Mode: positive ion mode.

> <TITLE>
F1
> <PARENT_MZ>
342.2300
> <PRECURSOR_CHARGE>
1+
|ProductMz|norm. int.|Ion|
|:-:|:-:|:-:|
|60.0813|194|C3H10N+|
|67.0546|22||
|69.0703|24|C5H9+|
|71.0496|121|C4H7O+|
|79.0545|32|C6H7+|
|81.0702|107|C6H9+|
|83.0858|27|C6H11+|
|85.0286|563|C4H5O2+|
|93.0701|93|C7H9+|
|95.0857|246|C7H11+|
|97.0649|33|C6H9O+|
|105.0701|43|C8H9+|
|107.0857|76|C8H11+|
|109.1014|28|C8H13+|
|119.0857|84|C9H11+|
|121.1014|209||
|123.0806|48|C8H11O+|
|135.1170|215|C10H15+|
|137.1325|26|C10H17+|
|139.1119|103|C9H15O+|
|144.1021|60|C7H14NO2+|
|145.1013|169|C11H13+|
|153.1277|88|C10H17O+|
|163.1120|217|C11H15O+|
|181.1226|156|C11H17O2+|
|183.1133|18||
|283.1540|33|C15H23O5+ (C3H9N lost)|
|342.2282|1000|C18H32NO5+ precursor|
Call: Tentative composition C18H32NO5+. Confidence 0.77. Observed at 2.6 min.

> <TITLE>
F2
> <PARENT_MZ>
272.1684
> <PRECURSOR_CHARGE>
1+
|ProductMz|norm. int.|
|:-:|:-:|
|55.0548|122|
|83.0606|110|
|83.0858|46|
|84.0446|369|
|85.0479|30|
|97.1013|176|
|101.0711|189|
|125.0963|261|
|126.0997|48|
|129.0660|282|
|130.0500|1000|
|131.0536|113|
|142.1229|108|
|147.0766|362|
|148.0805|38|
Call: Fragments with one fitting formula: 147.0766 C5H11N2O3+, 101.0711 C4H9N2O+, 97.1013 C7H13+, 84.0446 C4H6NO+, 55.0548 C4H7+. Often a marker: 84.0446 (glutamate or glutamine fragment); isomers are possible. Formula: undetermined. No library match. Observed at 2.7 min.

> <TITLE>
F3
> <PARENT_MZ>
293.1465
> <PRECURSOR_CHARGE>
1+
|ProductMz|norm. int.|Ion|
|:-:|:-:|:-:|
|55.0548|6|C4H7+|
|67.0547|7|C5H7+|
|71.0496|22|C4H7O+|
|81.0701|11|C6H9+|
|83.0494|7|C5H7O+|
|93.0701|8|C7H9+|
|95.0858|7|C7H11+|
|101.0600|18|C5H9O2+|
|105.0701|8|C8H9+|
|107.0856|6|C8H11+|
|109.1014|6|C8H13+|
|111.0442|17|C6H7O2+|
|119.0858|7|C9H11+|
|120.0810|152|C8H10N+|
|123.0531|31|C4H8N2NaO+|
|124.0370|16|C4H7NNaO2+|
|129.0547|7|C6H9O3+|
|133.1013|6||
|135.1172|9|C10H15+|
|147.1171|12|C11H15+|
|151.0481|100|C5H8N2NaO2+|
|151.1120|6||
|152.0322|114|C5H7NNaO3+|
|153.1277|11|C10H17O+|
|165.1278|11|C11H17O+|
|166.0867|25|C9H12NO2+|
|169.0587|137|C5H10N2NaO3+|
|211.1323|8|C12H19O3+ (CH3N2NaO lost)|
|229.1426|12||
|230.1184|21||
|248.1275|37|C12H19NNaO3+ (CH3NO lost)|
|275.1332|14||
|275.2014|8||
|276.1208|128|C13H19NNaO4+ (NH3 lost)|
|277.1254|7||
|293.1473|1000|C13H22N2NaO4+ precursor|
Call: A weak lead: FA 8:1 amide of glutamine, C13H22N2O4, [M+Na]+. Confidence 0.50. Observed at 2.7 min.

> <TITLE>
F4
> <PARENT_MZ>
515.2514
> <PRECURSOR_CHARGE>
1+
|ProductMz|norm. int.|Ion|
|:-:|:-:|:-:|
|55.0548|75|C4H7+|
|83.0607|91|C4H7N2+|
|83.0858|33||
|84.0446|266|C4H6NO+|
|97.1013|142|C7H13+|
|101.0711|232|C4H9N2O+|
|125.0963|313|C8H13O+|
|129.0660|387|C5H9N2O2+|
|130.0501|1000|C5H8NO3+|
|142.1229|126|C8H16NO+|
|147.0766|448|C5H11N2O3+|
|170.0604|546|C11H8NO+|
|253.1548|36||
|254.1387|111|C13H20NO4+|
|271.1653|438|C13H23N2O4+|
Call: Tentative composition C26H35N4O7+. Confidence 0.81. Observed at 2.7 min.

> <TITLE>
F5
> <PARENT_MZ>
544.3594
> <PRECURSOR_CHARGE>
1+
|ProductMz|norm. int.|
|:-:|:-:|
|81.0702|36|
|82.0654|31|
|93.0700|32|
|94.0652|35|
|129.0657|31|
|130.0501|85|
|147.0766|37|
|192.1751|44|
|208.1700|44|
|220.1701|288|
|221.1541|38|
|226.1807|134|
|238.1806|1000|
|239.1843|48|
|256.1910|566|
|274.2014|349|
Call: Fragments with one fitting formula: 130.0501 C5H8NO3+. Formula candidates: C27H50N3O8+ (score 0.11, explains 94%). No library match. Observed at 2.7 min.

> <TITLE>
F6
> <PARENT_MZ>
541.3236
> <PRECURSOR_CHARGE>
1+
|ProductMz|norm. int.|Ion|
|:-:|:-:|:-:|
|55.0548|66|C4H7+|
|83.0607|85|C4H7N2+|
|84.0446|246|C4H6NO+|
|97.1013|134|C7H13+|
|101.0711|237|C4H9N2O+|
|125.0963|312|C8H13O+|
|129.0661|404|C5H9N2O2+|
|130.0501|1000|C5H8NO3+|
|142.1230|125|C8H16NO+|
|147.0767|451|C5H11N2O3+|
|173.0560|31||
|253.1550|41|C13H21N2O3+|
|254.1389|126|C13H20NO4+|
|271.1654|508|C13H23N2O4+|
Call: Tentative composition C26H45N4O8+. Confidence 0.85. Observed at 2.7 min.

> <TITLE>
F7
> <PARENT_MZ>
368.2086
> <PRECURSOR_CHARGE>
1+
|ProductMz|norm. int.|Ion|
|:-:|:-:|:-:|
|60.0814|274|C3H10N+|
|85.0286|1000|C4H5O2+|
|91.0544|76|C7H7+|
|95.0493|39||
|105.0701|141|C8H9+|
|107.0492|100|C7H7O+|
|117.0700|34||
|119.0857|340|C9H11+|
|121.0649|40|C8H9O+|
|129.0700|48|C10H9+|
|133.1013|77||
|143.0858|71|C11H11+|
|144.1021|87|C7H14NO2+|
|145.0650|46|C10H9O+|
|147.0807|222|C10H11O+|
|157.0499|48|C7H9O4+|
|161.0964|224|C11H13O+|
|165.0913|43|C10H13O2+|
|171.0807|73|C12H11O+|
|179.1069|33||
|189.0913|235|C12H13O2+|
|207.1018|54|C12H15O3+|
|249.1123|36||
|291.1227|44|C16H19O5+ (C3H11NO lost)|
|368.2076|964|C19H30NO6+ precursor|
Call: A weak lead: CAR 12:4;O2, C19H29NO6, [M+H]+. Confidence 0.51. Observed at 2.7 min.

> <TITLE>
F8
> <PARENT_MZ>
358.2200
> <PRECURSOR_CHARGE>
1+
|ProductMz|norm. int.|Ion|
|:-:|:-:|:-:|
|60.0813|270|C3H10N+|
|67.0547|50|C5H7+|
|81.0702|55|C6H9+|
|85.0287|975|C4H5O2+|
|86.0320|36||
|91.0544|80|C7H7+|
|93.0701|56|C7H9+|
|95.0858|33||
|105.0701|54|C8H9+|
|107.0858|64|C8H11+|
|109.1014|111|C8H13+|
|114.0665|35||
|119.0858|130|C9H11+|
|123.1171|38||
|133.1014|415||
|135.1171|48|C10H15+|
|137.0963|60|C9H13O+|
|144.1022|78|C7H14NO2+|
|151.1121|366|C10H15O+|
|161.0965|123|C11H13O+|
|169.1225|31||
|179.1070|253|C11H15O2+|
|197.1174|45|C11H17O3+|
|215.1278|38||
|219.1386|73||
|253.1438|94|C14H21O4+|
|281.1386|34||
|299.1488|90|C15H23O6+ (C3H9N lost)|
|358.2231|1000|C18H32NO6+ precursor|
Call: Likely the lipid CAR 11:2;O2 (C18H31NO6, [M+H]+). Confidence 0.79. Observed at 2.7 min.

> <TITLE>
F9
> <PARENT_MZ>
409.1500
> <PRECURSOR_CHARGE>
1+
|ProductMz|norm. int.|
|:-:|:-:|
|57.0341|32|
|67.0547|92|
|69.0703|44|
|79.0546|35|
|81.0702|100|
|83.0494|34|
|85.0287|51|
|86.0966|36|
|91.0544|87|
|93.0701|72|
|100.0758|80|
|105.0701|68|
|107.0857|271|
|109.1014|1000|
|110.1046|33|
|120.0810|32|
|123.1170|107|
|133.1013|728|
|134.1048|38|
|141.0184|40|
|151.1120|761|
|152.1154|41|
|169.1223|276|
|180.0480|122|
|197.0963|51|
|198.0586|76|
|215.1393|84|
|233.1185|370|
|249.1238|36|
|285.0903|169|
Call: Precursor loses C6H8O6 to 233.1185. Fragments with one fitting formula: 123.1170 C9H15+, 109.1014 C8H13+, 107.0857 C8H11+, 105.0701 C8H9+, 93.0701 C7H9+, 91.0544 C7H7+, 85.0287 C4H5O2+, 81.0702 C6H9+, 67.0547 C5H7+. Formula candidates: C21H21N4O5+ (score 0.11, explains 97%). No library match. Observed at 2.7 min.

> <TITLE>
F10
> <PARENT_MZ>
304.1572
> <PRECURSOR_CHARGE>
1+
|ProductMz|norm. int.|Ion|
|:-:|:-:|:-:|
|67.0547|73|C5H7+|
|79.0545|63|C6H7+|
|81.0702|69|C6H9+|
|91.0544|48|C7H7+|
|93.0700|48|C7H9+|
|97.0650|70|C6H9O+|
|107.0493|157|C7H7O+|
|107.0857|46|C8H11+|
|119.0856|88|C9H11+|
|121.1013|238||
|125.0599|41|C7H9O2+|
|131.0857|227|C10H11+|
|135.1169|131|C10H15+|
|145.1014|530|C11H13+|
|147.0808|42|C10H11O+|
|147.1172|40||
|149.0964|197|C10H13O+|
|155.0857|60|C12H11+|
|163.1121|433|C11H15O+|
|173.0965|289|C12H13O+|
|180.1021|101|C10H14NO2+|
|181.0685|49||
|181.1224|131|C11H17O2+|
|191.1069|1000|C12H15O2+|
|192.1105|51||
|199.0790|39||
|209.1176|803|C12H17O3+ (C2H9NOS lost)|
|210.1210|46||
|223.0793|94|C12H15O2S+ (C2H11NO2 lost)|
|227.1283|456|C12H19O4+ (C2H7NS lost)|
|241.0896|69|C12H17O3S+ (C2H9NO lost)|
|259.1000|58|C12H19O4S+ (C2H7N lost)|
|269.1197|57|C14H21O3S+ (H2O + NH3 lost)|
|287.1310|442|C14H23O4S+ (NH3 lost)|
|288.1340|37||
|304.1575|129|C14H26NO4S+ precursor|
Call: The ion is C14H26NO4S+. This scan alone may not settle the call. Confidence 0.91. Observed at 2.7 min.

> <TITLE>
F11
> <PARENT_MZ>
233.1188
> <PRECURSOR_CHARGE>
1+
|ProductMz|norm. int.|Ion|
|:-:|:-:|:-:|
|55.0548|100|C4H7+|
|67.0547|236|C5H7+|
|69.0703|227|C5H9+|
|79.0545|114|C6H7+|
|81.0702|284|C6H9+|
|83.0494|87|C5H7O+|
|91.0544|202|C7H7+|
|93.0700|228|C7H9+|
|95.0857|190|C7H11+|
|97.0650|239|C6H9O+|
|105.0700|246|C8H9+|
|107.0857|354|C8H11+|
|109.0650|127|C7H9O+|
|109.1014|1000|C8H13+|
|112.0217|123||
|119.0857|80|C9H11+|
|123.1169|102||
|131.0857|113|C10H11+|
|133.1014|754||
|137.0599|617|C8H9O2+ (C6H8O lost)|
|144.0842|104||
|145.1013|132|C11H13+ (C3H4O3 lost)|
|151.1120|386|C10H15O+ (C4H2O2 lost)|
|168.0845|146||
|169.1014|108|C13H13+ (CH2O2 + H2O lost)|
|170.1000|327||
|170.1174|83||
|173.0963|128|C12H13O+ (C2H4O2 lost)|
|173.1326|114||
|177.0913|95|C11H13O2+ (C3H4O lost)|
|187.1121|223|C13H15O+ (CH2O2 lost)|
|189.0910|315|C12H13O2+ (C2H4O lost)|
|191.1069|173|C12H15O2+ (C2H2O lost)|
|214.0898|93||
|215.1080|462|C14H15O2+ (H2O lost)|
|233.1171|730|C14H17O3+ precursor|
Call: C14H17O3+; most likely C14H16O3 as [M+H]+. No structure assigned. Confidence 0.74. Observed at 2.7 min.

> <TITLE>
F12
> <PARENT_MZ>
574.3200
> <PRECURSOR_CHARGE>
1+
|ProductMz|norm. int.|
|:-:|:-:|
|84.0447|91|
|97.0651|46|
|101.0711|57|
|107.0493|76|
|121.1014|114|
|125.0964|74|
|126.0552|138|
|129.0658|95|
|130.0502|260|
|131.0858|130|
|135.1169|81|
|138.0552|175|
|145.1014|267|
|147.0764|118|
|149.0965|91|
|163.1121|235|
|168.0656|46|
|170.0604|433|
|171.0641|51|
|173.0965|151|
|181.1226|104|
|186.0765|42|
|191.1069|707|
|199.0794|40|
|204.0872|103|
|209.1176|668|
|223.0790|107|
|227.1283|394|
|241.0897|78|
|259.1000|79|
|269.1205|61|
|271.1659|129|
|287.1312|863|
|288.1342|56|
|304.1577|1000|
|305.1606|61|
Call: Fragments with one fitting formula: 147.0764 C5H11N2O3+, 145.1014 C11H13+, 135.1169 C10H15+, 131.0858 C10H11+, 130.0502 C5H8NO3+, 129.0658 C5H9N2O2+, 101.0711 C4H9N2O+, 84.0447 C4H6NO+. Formula: undetermined. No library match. Observed at 2.7 min.

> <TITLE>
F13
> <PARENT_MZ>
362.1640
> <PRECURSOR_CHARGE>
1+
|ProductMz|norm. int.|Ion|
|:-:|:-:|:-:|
|67.0547|55|C5H7+|
|76.0219|67|C2H6NS+|
|79.0545|37||
|81.0702|188|C6H9+|
|93.0701|75|C7H9+|
|95.0857|98|C7H11+|
|105.0007|59|C3H5O2S+|
|107.0493|93|C7H7O+|
|111.0806|47|C7H11O+|
|121.0650|178|C8H9O+|
|122.0272|1000|C3H8NO2S+|
|123.0806|31||
|133.1013|39||
|135.1169|105|C10H15+|
|145.1014|55|C11H13+|
|149.1328|67|C11H17+|
|159.1171|141|C12H15+|
|163.1120|35||
|169.1014|57|C13H13+|
|177.1277|205|C12H17O+|
|187.1120|189|C13H15O+|
|195.1382|172|C12H19O2+|
|205.1227|354|C13H17O2+|
|223.1333|194|C13H19O3+|
|241.1437|251|C13H21O4+|
|362.1638|71|C16H28NO6S+ precursor|
Call: C16H28NO6S+; most likely C16H27NO6S as [M+H]+. No structure assigned. Confidence 0.90. Observed at 2.7 min.

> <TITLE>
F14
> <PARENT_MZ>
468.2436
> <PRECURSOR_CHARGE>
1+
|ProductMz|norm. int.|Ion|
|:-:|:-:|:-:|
|67.0546|49|C5H7+|
|71.0495|67|C4H7O+|
|71.0859|32||
|79.0546|37||
|81.0701|49|C6H9+|
|83.0858|43|C6H11+|
|85.0286|49|C4H5O2+|
|93.0700|145|C7H9+|
|95.0493|66|C6H7O+|
|95.0857|83|C7H11+|
|97.0650|42|C6H9O+|
|99.0442|224|C5H7O2+|
|99.0805|49|C6H11O+|
|100.0759|42||
|109.1014|33||
|111.0806|432|C7H11O+|
|117.0548|137|C5H9O3+|
|119.0857|33||
|121.0649|52|C8H9O+|
|123.0806|96|C8H11O+|
|137.0963|75|C9H13O+|
|139.0755|1000|C8H11O2+|
|141.0184|204|C6H5O4+|
|155.1068|158|C9H15O2+|
|157.0862|291|C8H13O3+|
|159.0291|57|C6H7O5+|
|161.1328|64|C12H17+|
|165.0912|49|C10H13O2+|
|175.1483|53|C13H19+|
|193.1589|35||
|195.1382|115|C12H19O2+|
|203.1434|53|C14H19O+|
|221.1540|298|C14H21O2+|
|239.1645|243|C14H23O3+|
|257.1749|61|C14H25O4+|
|447.3478|36||
Call: C20H38NO11+; most likely C20H34O11 as [M+NH4]+. No structure assigned. This scan alone may not settle the call. Confidence 0.92. Observed at 2.7 min.

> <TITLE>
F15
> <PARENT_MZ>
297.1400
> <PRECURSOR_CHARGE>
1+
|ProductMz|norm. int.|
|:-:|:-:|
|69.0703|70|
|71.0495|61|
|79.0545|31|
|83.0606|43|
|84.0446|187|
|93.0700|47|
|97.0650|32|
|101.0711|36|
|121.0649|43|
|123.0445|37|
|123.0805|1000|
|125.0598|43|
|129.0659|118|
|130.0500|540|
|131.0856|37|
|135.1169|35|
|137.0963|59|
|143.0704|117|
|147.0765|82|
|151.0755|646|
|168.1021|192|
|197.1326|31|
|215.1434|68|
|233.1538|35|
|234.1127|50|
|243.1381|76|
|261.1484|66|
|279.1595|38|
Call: Fragments with one fitting formula: 147.0765 C5H11N2O3+, 130.0500 C5H8NO3+, 129.0659 C5H9N2O2+, 84.0446 C4H6NO+, 69.0703 C5H9+. Often a marker: 84.0446 (glutamate or glutamine fragment); isomers are possible. Formula: undetermined. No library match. Observed at 2.8 min.

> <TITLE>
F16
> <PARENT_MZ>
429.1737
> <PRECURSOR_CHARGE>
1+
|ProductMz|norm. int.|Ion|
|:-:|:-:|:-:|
|151.0756|60|C9H11O2+|
|179.0705|85|C10H11O3+|
|197.0812|40||
|207.1383|43|C13H19O2+|
|235.1331|218|C14H19O3+|
|253.1418|1000|C12H22NaO4+|
|254.1450|49||
|429.1735|120|C18H30NaO10+ precursor|
Call: C18H30NaO10+; most likely C18H30O10 as [M+Na]+. No structure assigned. This scan alone may not settle the call. Confidence 0.80. Observed at 2.8 min.

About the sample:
Sample origin: Homo sapiens
Instrument: Q Exactive
Method: C18 positive ESI, Q Exactive
Material: urine
Clinical group: healthy
Extract: methanol
Project: Amerindians UrbanizationGradient
MassIVE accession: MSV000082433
